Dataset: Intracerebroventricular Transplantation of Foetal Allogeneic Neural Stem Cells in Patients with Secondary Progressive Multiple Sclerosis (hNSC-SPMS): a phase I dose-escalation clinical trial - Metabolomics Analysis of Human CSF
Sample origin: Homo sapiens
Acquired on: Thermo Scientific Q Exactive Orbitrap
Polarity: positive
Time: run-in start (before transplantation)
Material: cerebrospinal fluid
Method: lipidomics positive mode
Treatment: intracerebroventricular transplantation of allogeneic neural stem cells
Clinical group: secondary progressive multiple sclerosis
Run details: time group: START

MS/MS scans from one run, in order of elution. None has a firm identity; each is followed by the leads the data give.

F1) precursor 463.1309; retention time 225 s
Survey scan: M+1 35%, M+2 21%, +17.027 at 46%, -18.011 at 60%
51.8981 (136), 65.0193 (140, C2H3F2+), 91.0580 (999, C4H11S+), 95.8583 (184), 117.0900 (159), 167.0556 (394), 223.0644 (342), 225.0432 (678), 299.0616 (618, C16H13NO3S+•), 325.3320 (177), 359.0262 (245), 366.2938 (238), 393.1039 (193)
Annotation: Ion formula probably C23H22F3N2O3S+.

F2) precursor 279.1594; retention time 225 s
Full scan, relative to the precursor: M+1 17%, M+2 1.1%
57.0708 (44, C4H9+), 71.0865 (47, C5H11+), 98.9761 (58), 109.1208 (23), 116.9867 (72), 134.9967 (87), 149.0235 (999, C8H5O3+), 153.0077 (36), 167.0347 (43, C8H7O4+), 172.0627 (27), 177.0445 (33), 250.8672 (33)
Annotation: [M+H]+ of C16H22O4; best candidate, uncertain: MEHP, CCCCC(CC)COC(=O)c1ccccc1C(=O)O.
Chance of each structure for C16H22O4 [M+H]+: MEHP, CCCCC(CC)COC(=O)c1ccccc1C(=O)O 55%; Dibutyl phthalate, CCCCOC(=O)c1ccccc1C(=O)OCCCC 8%; Octyl hydrogen phthalate, CCCCCCCCOC(=O)c1ccccc1C(=O)O 6%; Diisobutyl phthalate, CC(C)COC(=O)c1ccccc1C(=O)OCC(C)C 4%; not listed 27%

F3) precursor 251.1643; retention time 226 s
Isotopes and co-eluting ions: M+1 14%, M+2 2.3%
75.0449 (244, C3H7O2+), 83.8796 (91), 117.0547 (118, C5H9O3+), 117.0913 (133, C6H13O2+), 135.0805 (998, C9H11O+), 149.0234 (221), 167.0555 (999), 177.1284 (178, C12H17O+ (loss of C3H6O2)), 209.1021 (142), 251.1623 (149, C15H23O3+ precursor)
Annotation: Ion formula probably C15H23O3+.

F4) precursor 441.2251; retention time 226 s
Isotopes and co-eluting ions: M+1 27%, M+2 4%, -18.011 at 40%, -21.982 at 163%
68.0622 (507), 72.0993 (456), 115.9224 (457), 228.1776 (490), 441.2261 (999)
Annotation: The ion is C24H34NaO6+. Another ion of the same compound would help confirm this.

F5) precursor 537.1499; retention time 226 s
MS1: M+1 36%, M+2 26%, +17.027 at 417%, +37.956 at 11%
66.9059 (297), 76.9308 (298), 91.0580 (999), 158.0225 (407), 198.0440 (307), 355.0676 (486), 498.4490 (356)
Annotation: Likely siloxane background ion. This scan alone may not settle the call.

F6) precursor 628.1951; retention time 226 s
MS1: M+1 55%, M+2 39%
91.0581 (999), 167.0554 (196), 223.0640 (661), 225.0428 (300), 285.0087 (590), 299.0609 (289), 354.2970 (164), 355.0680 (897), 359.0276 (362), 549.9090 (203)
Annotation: Likely siloxane background ion.

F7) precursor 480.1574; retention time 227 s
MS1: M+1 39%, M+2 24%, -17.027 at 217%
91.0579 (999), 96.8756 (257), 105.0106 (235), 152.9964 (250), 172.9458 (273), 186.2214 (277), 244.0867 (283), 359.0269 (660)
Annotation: Likely siloxane background ion. This scan alone may not settle the call.

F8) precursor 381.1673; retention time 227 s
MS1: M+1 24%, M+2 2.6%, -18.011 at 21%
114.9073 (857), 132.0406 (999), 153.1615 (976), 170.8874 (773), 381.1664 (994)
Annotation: The ion is C21H26NaO5+. Another ion of the same compound would help confirm this. Much of the strong signal is not assigned to this ion.

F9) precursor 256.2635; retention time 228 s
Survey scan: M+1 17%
57.0708 (32, C4H9+), 88.0762 (87, C4H10NO+), 102.0916 (33, C5H12NO+), 256.2632 (999, C16H34NO+ precursor)
Annotation: [M+H]+ of C16H33NO; a weak lead is Palmitamide, CCCCCCCCCCCCCCCC(N)=O or something close to it.
Chance of each structure for C16H33NO [M+H]+: Palmitamide, CCCCCCCCCCCCCCCC(N)=O 41%; 4-Dodecylmorpholine, CCCCCCCCCCCCN1CCOCC1 14%; 2-methyl-N-(10-methylundecyl)propanamide, CC(C)CCCCCCCCCNC(=O)C(C)C 5%; not listed 40%

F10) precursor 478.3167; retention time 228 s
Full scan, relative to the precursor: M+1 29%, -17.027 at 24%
81.0189 (70, CH5O4+), 88.1128 (152), 135.0805 (475, C9H11O+), 209.1171 (999, C12H17O3+), 251.1647 (285, C15H23O3+)
Annotation: Ion formula probably C27H44NO6+.

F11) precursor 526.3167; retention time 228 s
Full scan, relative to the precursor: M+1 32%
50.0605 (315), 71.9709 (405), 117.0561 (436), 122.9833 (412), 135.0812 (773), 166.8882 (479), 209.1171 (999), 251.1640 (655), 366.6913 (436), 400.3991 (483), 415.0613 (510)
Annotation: The ion is C31H44NO6+. This scan alone may not settle the call.

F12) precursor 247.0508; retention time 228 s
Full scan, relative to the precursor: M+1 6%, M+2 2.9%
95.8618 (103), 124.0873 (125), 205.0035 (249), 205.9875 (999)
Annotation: Likely inorganic or metal-containing ion. This scan alone may not settle the call.

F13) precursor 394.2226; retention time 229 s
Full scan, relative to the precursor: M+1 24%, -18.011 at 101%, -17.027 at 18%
135.0805 (402, C9H11O+), 209.1172 (999, C12H17O3+)
Annotation: [M+NH4]+ of C21H28O6; probably Bisphenol A bis(2,3-dihydroxypropyl) ether, CC(C)(c1ccc(OCC(O)CO)cc1)c1ccc(OCC(O)CO)cc1 or a near isomer.
Chance of each structure for C21H28O6 [M+NH4]+: Bisphenol A bis(2,3-dihydroxypropyl) ether, CC(C)(c1ccc(OCC(O)CO)cc1)c1ccc(OCC(O)CO)cc1 24%; not listed 76%

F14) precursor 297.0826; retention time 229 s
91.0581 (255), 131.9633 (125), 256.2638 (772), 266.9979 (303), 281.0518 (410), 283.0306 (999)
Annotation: Likely metal adduct ion.

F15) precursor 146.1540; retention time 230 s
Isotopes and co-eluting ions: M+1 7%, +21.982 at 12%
58.0660 (174, C3H8N+ (loss of C5H12O)), 81.9449 (148), 86.0971 (688, C5H12N+ (loss of C3H8O)), 87.0448 (217), 100.1129 (277, C6H14N+ (loss of C2H6O)), 103.9724 (177), 104.1076 (443, C5H14NO+ (loss of C3H6)), 141.9990 (179), 146.1540 (999, C8H20NO+ precursor)
Annotation: Likely formula C8H19NO ([M+H]+, ion C8H20NO+).
Chance of each structure for C8H19NO [M+H]+: N-ethyl-N-propylpropan-1-amine oxide, CCC[N+]([O-])(CC)CCC 31%; CCCC[N+](C)([O-])CCC (in silico) 6%; not listed 63%

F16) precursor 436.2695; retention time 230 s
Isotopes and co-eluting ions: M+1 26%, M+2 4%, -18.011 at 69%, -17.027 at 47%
117.0546 (80, C5H9O3+), 135.0806 (324, C9H11O+), 173.0966 (41, C12H13O+), 179.9755 (39), 209.1173 (999, C12H17O3+)
Annotation: Likely CC(C)OCC(O)COc1ccc(C(C)(C)c2ccc(OCC(O)CO)cc2)cc1 (C24H34O6, [M+NH4]+).
Chance of each structure for C24H34O6 [M+NH4]+: CC(C)OCC(O)COc1ccc(C(C)(C)c2ccc(OCC(O)CO)cc2)cc1 78%; not listed 22%

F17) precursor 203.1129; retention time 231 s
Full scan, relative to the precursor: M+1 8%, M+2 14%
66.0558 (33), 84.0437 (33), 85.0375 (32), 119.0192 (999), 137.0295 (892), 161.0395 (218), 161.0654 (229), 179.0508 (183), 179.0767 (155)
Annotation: Reads as magnesium adduct ion (MgC8H19O4+).

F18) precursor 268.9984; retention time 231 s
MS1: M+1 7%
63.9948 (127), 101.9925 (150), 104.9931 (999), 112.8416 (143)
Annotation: Reads as salt cluster ion (C6H9O6Na4+). This scan alone may not settle the call.

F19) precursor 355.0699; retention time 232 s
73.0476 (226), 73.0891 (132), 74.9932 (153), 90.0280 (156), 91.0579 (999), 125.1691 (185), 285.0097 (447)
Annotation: Likely siloxane background ion.
